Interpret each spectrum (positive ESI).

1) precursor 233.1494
• 100.0776	21.3
• 120.0805	38.0 [C8H10N+]
• 132.1017	100.0 [C6H14NO2+]
• 142.1227	47.6 [C8H16NO+ loss of C2H5NO3]
• 146.0804	24.7 [C6H12NO3+ loss of C4H9NO]
• 146.0967	28.7
• 152.1052	29.5 [C9H14NO+ loss of CH7NO3]
• 169.1329	47.1 [C9H17N2O+ loss of CH2O2 + H2O]
• 170.0559	24.7
• 187.1432	59.4 [C9H19N2O2+ loss of CH2O2]
• 190.0835	25.5
• 216.0959	35.2
• 217.1038	28.9
• 231.1183	27.0
Interpretation: Ion formula probably C10H21N2O4+. Class: Carboxylic acids and derivatives. Estimated probability 0.80. Eluted at 0.6 min.
Candidates for C10H20N2O4 [M+H]+, with the chance of each: 0.08 2-[(3-amino-2-hydroxybutanoyl)amino]-4-methylpentanoic acid, CC(C)CC(NC(=O)C(O)C(C)N)C(=O)O; 0.05 Threonylleucine, CC(C)CC(NC(=O)C(N)C(C)O)C(=O)O; 0.03 N(6)-(2-hydroxyisobutanoyl)-lysine, CC(C)(O)C(=O)NCCCCC(N)C(=O)O; 0.84 none of these

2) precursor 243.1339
• 98.0221	24.6 [C4H4NO2+]
• 108.0434	63.6 [C6H6NO+]
• 110.0245	76.7 [C5H4NO2+]
• 110.0708	40.7
• 113.1074	83.0 [C6H13N2+]
• 122.0603	26.1 [C7H8NO+]
• 123.0444	57.3 [C7H7O2+]
• 127.0502	89.8 [C5H7N2O2+]
• 141.1005	100.0 [C7H13N2O+]
• 148.0810	25.7
• 156.0104	43.4
• 166.0867	71.6 [C9H12NO2+ loss of C2H7NO2]
• 187.1048	38.4
• 212.0941	29.7
Interpretation: Ion formula probably C11H19N2O4+. Estimated probability 0.57. Eluted at 0.6 min.

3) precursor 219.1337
• 122.0566	69.1
• 124.0747	40.6 [C7H10NO+ loss of C2H9NO3]
• 130.0638	82.5 [C9H8N+ loss of H11NO4]
• 131.0745	25.7
• 132.0440	74.7
• 132.1013	40.4 [C6H14NO2+ loss of C3H5NO2]
• 137.0590	46.1 [C8H9O2+ loss of CH10N2O2]
• 156.0324	29.4
• 157.0744	44.0
• 158.0597	100.0
• 173.1269	35.3 [C8H17N2O2+ loss of CH2O2]
• 175.0876	27.7
• 184.0928	25.3
• 190.0864	31.9
Interpretation: Ion formula probably C9H19N2O4+. A better scan would help confirm this. Estimated probability 0.85. Eluted at 0.6 min.

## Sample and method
Organisms in the study include: Homo sapiens, Rattus norvegicus
Mass spectrometer: maXis
Preparation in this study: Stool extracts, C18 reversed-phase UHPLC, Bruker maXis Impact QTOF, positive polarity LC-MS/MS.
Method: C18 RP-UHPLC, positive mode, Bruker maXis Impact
Material: stool
Title: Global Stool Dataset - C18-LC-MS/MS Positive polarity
